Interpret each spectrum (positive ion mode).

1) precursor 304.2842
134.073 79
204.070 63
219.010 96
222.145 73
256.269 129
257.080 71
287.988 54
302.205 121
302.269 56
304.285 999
Ion formula probably C17H38NO3+. A better scan would help confirm this. Eluted at 201 s.

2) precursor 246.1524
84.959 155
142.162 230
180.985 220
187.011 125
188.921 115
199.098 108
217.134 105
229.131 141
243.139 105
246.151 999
Ion formula probably C12H24NO2S+. A better scan would help confirm this. Eluted at 172 s.

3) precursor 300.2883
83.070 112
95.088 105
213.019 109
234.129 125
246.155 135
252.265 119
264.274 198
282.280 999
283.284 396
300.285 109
Composition C18H38NO2+; not identified further. Eluted at 234 s.

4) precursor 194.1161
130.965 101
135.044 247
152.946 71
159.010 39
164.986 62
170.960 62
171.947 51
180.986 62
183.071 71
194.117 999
Ion formula probably C11H16NO2+. A better scan would help confirm this. Eluted at 190 s.

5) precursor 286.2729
94.883 38
159.036 41
173.060 54
205.022 42
215.099 40
242.244 38
263.924 38
268.263 999 C17H34NO+ loss of H2O
269.263 99
286.273 967 precursor
C17H36NO2+; most likely C17H35NO2 as [M+H]+. No structure assigned. Estimated probability 0.76. Eluted at 207 s.

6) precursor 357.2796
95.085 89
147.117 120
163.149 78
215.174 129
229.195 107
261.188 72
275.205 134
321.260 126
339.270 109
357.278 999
Ion formula probably C24H37O2+. This ion alone may not settle the call. Eluted at 227 s.

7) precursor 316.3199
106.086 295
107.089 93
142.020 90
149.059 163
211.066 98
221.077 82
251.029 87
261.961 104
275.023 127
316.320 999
Ion formula probably C19H42NO2+. Eluted at 231 s.

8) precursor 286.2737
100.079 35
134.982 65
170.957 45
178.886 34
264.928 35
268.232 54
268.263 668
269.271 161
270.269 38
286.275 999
Precursor loses H2O to 268.263. Candidate ion formulas, none certain: C17H36NO2+, score 0.86. Top candidate: [M+H]+ of C17H35NO2. Eluted at 206 s.

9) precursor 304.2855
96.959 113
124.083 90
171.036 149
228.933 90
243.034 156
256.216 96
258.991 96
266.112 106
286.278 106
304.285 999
Ion formula probably C17H38NO3+. A better scan would help confirm this. Eluted at 194 s.

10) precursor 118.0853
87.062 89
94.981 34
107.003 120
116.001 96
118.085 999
Ion formula probably C5H12NO2+. A better scan would help confirm this. Eluted at 181 s.

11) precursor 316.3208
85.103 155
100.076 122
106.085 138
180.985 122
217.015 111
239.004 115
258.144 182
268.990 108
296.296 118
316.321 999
Ion formula probably C19H42NO2+. Eluted at 234 s.

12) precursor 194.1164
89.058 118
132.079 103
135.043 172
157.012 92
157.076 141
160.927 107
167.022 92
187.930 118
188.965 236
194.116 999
Ion formula probably C11H16NO2+. A better scan would help confirm this. Eluted at 194 s.

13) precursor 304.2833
114.062 24
122.083 31
141.142 32
237.741 31
256.053 38
256.264 359 C16H34NO+ loss of CH4O2
257.255 31
257.279 78
300.158 25
304.284 999 precursor
Ion formula probably C17H38NO3+. A better scan would help confirm this. Estimated probability 0.77. Eluted at 208 s.

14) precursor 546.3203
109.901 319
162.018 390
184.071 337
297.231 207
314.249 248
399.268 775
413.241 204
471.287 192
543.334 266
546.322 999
Precursor loses C2H5NO2 to 471.287. Eluted at 228 s.

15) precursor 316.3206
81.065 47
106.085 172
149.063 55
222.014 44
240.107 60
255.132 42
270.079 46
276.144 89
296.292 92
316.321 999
Ion formula probably C19H42NO2+. Eluted at 232 s.

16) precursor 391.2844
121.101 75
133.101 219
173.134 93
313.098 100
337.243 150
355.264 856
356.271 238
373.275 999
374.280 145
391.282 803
C24H39O4+; most likely C24H38O4 as [M+H]+. No structure assigned. Eluted at 177 s.

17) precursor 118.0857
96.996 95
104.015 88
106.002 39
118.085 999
Ion formula probably C5H12NO2+. Eluted at 184 s.

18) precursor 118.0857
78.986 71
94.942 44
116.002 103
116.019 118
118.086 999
Ion formula probably C5H12NO2+. Eluted at 188 s.

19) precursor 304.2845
88.076 27 C4H10NO+
118.085 20 C5H12NO2+ loss of C12H26O
122.076 14
132.986 10
242.219 13
256.262 177 C16H34NO+ loss of CH4O2
257.267 16
286.267 10
302.270 44
304.285 999 precursor
C17H38NO3+; most likely C17H37NO3 as [M+H]+. No structure assigned. Estimated probability 0.72. Eluted at 205 s.

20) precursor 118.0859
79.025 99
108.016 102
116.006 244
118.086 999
Composition C5H12NO2+; not identified further. Eluted at 219 s.

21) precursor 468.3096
124.996 51
184.072 999 C5H15NO4P+
217.197 47
249.040 52
263.025 61
359.983 52
369.700 59
411.234 51
466.325 118
468.308 338 precursor
Ion formula probably C22H47NO7P+. Class: Glycerophospholipids. Estimated probability 0.66. Eluted at 214 s.

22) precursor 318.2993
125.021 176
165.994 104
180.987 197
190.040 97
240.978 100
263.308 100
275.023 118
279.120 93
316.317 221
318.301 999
Ion formula probably C18H40NO3+. Eluted at 220 s.

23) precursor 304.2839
88.074 9
122.083 7
160.060 6
208.071 7
256.263 239 C16H34NO+ loss of CH4O2
257.265 43
286.278 18
287.206 19
302.269 16
304.284 999 precursor
Ion formula probably C17H38NO3+. A better scan would help confirm this. Estimated probability 0.77. Eluted at 204 s.

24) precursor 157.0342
79.021 999 C2H7OS+ loss of C2H6OS
115.963 179
125.014 390
128.959 72
141.067 129
146.004 122
Ion formula probably C4H13O2S2+. A better scan would help confirm this. Estimated probability 0.87. Eluted at 193 s.

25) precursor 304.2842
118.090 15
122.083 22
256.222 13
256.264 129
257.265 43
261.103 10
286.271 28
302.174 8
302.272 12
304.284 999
Composition C17H38NO3+; not identified further. A better scan would help confirm this. Eluted at 202 s.

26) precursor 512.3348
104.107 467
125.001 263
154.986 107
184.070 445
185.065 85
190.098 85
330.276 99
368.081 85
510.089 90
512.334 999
Composition C24H51NO8P+; not identified further. Eluted at 228 s.

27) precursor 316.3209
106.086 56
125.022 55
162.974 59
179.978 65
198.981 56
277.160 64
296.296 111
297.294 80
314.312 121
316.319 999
Ion formula probably C19H42NO2+. Eluted at 239 s.

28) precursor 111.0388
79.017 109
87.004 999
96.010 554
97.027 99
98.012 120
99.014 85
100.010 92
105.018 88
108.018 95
Not annotated. Eluted at 237 s.

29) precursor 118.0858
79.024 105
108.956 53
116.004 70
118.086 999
Composition C5H12NO2+; not identified further. Eluted at 187 s.

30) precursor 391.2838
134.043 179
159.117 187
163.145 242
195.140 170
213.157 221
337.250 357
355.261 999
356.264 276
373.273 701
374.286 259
Composition C24H39O4+; not identified further. Some main peaks are unassigned, so the spectrum may be mixed. Eluted at 173 s.

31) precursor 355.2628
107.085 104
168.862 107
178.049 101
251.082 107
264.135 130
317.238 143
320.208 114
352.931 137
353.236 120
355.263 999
Ion formula probably C24H35O2+. A better scan would help confirm this. Eluted at 188 s.

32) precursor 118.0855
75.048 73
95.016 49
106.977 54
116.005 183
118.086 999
Ion formula probably C5H12NO2+. A better scan would help confirm this. Eluted at 183 s.

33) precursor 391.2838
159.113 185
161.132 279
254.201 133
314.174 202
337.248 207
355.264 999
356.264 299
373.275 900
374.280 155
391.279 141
Composition C24H39O4+; not identified further. Eluted at 172 s.

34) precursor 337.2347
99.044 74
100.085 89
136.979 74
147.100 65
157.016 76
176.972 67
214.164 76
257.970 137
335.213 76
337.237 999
Low-mass fragments fit 99.044 C5H7O2+. Eluted at 203 s.

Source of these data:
Sample origin: Mus musculus
Instrument: Bruker impact HD (Q-TOF)
Preparation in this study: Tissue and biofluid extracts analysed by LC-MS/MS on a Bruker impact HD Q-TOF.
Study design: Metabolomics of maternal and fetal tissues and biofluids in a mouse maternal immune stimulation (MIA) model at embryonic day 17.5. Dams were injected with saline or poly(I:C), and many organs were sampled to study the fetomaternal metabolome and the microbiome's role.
This injection: time: embryonic day 17.5
Study: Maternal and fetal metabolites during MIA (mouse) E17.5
Tags: Microbiome, pregnancy, fetomaternal
